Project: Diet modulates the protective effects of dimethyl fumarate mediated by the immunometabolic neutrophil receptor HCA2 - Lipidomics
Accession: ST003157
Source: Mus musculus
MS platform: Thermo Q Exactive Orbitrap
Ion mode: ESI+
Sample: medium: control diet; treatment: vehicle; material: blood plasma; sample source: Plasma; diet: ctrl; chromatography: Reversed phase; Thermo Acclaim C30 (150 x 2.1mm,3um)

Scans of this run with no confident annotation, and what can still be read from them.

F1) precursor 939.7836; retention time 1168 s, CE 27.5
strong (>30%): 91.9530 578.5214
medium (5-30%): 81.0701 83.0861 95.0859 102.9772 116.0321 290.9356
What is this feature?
Tentative composition C59H104NO7+. What was isolated is the M+1 isotope of that ion. The spectrum may be mixed.

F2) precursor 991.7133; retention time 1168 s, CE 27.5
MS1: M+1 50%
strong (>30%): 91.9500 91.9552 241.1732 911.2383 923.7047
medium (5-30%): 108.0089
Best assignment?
Tentative composition C63H100KO6+. Another ion of the same compound would help confirm this. Some main peaks are unassigned, so the spectrum may be mixed.

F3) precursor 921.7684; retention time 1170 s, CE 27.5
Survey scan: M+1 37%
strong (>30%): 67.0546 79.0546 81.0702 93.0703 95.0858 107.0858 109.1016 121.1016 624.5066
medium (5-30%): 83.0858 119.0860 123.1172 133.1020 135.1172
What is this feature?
Tentative composition C59H102NO6+.

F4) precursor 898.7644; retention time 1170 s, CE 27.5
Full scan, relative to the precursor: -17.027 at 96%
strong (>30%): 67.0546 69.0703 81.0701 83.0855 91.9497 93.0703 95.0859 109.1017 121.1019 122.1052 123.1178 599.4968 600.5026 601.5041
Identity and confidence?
Small ions: 123.1178 C9H15+, 121.1019 C9H13+, 109.1017 C8H13+, 95.0859 C7H11+, 93.0703 C7H9+, 83.0855 C6H11+, 81.0701 C6H9+, 69.0703 C5H9+, 67.0546 C5H7+. No confident formula. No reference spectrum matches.

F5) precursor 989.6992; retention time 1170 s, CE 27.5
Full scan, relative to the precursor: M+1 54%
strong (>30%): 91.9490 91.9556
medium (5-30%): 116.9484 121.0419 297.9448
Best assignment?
Tentative composition C63H98KO6+. Another ion of the same compound would help confirm this. Some main peaks are unassigned, so the spectrum may be mixed.

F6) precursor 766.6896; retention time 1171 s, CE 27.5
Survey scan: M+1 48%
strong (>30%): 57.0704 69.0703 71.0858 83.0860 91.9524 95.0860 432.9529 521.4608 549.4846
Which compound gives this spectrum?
Tentative composition C47H92NO6+. Likely class: Glycerolipids.
Assigned peaks: 57.0704 C4H9+; 69.0703 C5H9+; 71.0858 C5H11+; 83.0860 C6H11+; 95.0860 C7H11+; 521.4608 C33H61O4+

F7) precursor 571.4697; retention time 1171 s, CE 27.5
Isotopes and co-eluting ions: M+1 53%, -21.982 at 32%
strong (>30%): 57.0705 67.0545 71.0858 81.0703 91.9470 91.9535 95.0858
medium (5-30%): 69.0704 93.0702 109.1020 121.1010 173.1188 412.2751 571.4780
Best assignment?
The ion is C35H64NaO4+. Another ion of the same compound would help confirm this.
Assigned peaks: 57.0705 C4H9+; 67.0545 C5H7+; 69.0704 C5H9+; 71.0858 C5H11+; 81.0703 C6H9+; 93.0702 C7H9+; 95.0858 C7H11+; 109.1020 C8H13+; 121.1010 C9H13+; 173.1188 C9H17O3+; 571.4780 C35H64NaO4+ (precursor)

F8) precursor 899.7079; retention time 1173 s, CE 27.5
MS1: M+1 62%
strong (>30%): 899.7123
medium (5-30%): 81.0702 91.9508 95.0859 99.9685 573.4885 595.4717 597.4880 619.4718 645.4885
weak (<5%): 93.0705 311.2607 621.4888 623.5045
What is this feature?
Tentative composition C57H96NaO6+.
Assigned peaks: 81.0702 C6H9+; 93.0705 C7H9+; 95.0859 C7H11+; 311.2607 C19H35O3+; 899.7123 C57H96NaO6+ (precursor)
